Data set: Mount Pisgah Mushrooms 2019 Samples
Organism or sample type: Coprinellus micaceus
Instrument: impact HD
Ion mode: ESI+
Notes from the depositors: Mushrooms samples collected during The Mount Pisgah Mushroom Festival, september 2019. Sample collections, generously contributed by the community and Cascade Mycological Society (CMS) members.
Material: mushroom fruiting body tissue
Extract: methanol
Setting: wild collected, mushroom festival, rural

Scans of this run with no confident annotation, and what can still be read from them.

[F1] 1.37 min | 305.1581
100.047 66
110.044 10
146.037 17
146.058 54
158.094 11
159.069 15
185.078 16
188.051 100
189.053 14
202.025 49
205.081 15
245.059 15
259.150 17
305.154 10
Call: Unknown.

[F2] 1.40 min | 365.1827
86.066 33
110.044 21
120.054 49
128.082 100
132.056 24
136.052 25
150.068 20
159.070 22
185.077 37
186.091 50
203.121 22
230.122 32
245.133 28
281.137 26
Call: Small ions: 128.082 C5H10N3O+.

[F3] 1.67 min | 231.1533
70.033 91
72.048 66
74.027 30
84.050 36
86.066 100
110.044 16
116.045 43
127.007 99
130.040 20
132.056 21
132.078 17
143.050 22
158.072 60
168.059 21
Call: Not annotated.

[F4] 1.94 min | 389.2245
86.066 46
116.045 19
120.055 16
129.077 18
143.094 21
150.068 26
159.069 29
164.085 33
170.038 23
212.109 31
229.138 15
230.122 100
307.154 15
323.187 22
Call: Small ions: 120.055 C6H6N3+.

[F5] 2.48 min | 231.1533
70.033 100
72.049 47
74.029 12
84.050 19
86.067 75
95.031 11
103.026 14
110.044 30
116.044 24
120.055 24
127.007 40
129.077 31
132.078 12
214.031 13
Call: No confident match or formula.

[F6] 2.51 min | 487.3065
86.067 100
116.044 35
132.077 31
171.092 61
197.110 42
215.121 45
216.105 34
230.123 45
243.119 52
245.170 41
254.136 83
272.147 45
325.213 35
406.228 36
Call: Small ions: 171.092 C11H11N2+.

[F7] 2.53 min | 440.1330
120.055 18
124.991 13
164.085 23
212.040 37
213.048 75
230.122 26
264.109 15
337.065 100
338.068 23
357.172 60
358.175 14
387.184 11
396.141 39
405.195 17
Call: Losses from the precursor: CO2 to 396.141. Small ions: 120.055 C6H6N3+.

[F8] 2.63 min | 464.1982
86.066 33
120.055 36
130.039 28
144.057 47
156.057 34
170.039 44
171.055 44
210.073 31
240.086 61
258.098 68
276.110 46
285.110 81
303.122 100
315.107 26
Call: Small ions: 120.055 C6H6N3+.

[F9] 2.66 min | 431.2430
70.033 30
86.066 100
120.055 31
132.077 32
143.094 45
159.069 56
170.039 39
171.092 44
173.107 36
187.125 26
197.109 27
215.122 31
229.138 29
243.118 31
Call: Small ions: 173.107 C11H13N2+, 171.092 C11H11N2+, 120.055 C6H6N3+.

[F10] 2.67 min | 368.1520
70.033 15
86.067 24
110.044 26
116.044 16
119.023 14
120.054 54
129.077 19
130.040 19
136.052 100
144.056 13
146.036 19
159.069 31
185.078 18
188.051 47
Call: No confident match or formula.

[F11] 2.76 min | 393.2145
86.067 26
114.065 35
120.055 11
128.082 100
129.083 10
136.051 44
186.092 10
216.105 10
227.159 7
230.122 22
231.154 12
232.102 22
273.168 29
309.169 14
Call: Small ions: 128.082 C5H10N3O+, 120.055 C6H6N3+.

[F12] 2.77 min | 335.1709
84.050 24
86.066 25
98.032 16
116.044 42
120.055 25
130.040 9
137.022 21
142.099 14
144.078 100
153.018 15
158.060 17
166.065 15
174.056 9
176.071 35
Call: Small ions: 120.055 C6H6N3+.

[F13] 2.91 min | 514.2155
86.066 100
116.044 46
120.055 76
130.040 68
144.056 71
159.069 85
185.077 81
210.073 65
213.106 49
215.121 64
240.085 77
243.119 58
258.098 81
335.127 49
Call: No annotation.

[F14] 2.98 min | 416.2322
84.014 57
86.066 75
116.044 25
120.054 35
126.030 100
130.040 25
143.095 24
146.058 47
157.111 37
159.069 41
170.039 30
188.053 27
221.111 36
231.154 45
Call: Small ions: 130.040 C7H4N3+.

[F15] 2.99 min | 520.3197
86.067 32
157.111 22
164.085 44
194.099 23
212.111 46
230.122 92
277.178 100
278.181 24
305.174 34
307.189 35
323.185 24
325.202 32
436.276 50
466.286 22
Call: Losses from the precursor: 3 H2O to 466.286.

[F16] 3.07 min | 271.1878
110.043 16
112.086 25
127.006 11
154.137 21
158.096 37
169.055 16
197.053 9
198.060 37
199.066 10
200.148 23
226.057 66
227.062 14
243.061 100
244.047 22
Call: No annotation.

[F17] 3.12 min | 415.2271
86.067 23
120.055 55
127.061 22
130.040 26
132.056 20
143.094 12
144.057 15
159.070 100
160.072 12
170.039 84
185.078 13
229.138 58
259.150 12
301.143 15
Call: Small ions: 120.055 C6H6N3+.

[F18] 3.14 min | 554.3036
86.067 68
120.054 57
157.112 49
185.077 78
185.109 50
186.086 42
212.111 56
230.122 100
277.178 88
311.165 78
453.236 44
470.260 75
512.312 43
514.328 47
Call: Unassigned.

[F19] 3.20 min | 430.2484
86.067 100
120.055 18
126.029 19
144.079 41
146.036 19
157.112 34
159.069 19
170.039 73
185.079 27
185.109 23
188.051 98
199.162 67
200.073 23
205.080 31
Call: Small ions: 120.055 C6H6N3+.

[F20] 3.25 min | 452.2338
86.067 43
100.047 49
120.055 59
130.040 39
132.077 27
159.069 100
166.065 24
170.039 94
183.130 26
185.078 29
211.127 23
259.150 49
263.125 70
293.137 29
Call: Small ions: 120.055 C6H6N3+.

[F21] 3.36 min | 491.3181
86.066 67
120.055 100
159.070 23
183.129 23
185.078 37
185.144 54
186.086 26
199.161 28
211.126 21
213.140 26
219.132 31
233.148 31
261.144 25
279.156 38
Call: Small ions: 120.055 C6H6N3+.

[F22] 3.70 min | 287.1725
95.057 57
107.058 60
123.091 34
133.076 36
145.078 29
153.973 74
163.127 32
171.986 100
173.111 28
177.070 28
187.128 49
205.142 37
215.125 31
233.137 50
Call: Small ions: 133.076 C8H9N2+.

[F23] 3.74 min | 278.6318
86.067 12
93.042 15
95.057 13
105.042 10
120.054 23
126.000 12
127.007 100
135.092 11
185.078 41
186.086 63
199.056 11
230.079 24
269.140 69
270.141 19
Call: Unassigned.

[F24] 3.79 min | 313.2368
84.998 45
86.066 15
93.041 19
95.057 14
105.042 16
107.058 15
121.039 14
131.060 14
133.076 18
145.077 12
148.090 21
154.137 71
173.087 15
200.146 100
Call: Small ions: 133.076 C8H9N2+, 131.060 C8H7N2+.

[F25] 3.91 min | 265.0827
91.025 4
118.039 14
120.018 76
120.055 9
121.020 6
127.007 15
130.039 8
136.037 18
144.021 4
148.016 100
149.019 9
186.086 5
247.071 19 C12H11N2O4+ (loss of H2O)
265.081 17 precursor
Call: Ion C12H13N2O5+, likely [M+H]+ of C12H12N2O5; structure open.

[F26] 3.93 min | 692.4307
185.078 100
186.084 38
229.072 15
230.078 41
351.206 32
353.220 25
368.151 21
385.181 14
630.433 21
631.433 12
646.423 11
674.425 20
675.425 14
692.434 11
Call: Losses from the precursor: CH2O2 to 646.423.

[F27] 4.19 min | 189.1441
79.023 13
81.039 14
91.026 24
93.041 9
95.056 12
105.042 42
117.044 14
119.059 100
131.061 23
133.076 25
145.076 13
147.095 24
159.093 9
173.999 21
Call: No confident match or formula.

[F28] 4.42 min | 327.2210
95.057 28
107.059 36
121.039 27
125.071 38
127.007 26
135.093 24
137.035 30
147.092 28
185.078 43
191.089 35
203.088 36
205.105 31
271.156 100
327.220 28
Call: Small ions: 125.071 C6H9N2O+.

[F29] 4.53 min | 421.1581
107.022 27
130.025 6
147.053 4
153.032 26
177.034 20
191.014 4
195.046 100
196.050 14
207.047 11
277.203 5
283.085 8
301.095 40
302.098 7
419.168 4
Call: Formula candidates: C16H29N4O5S2+ (score 0.08, explains 92%).
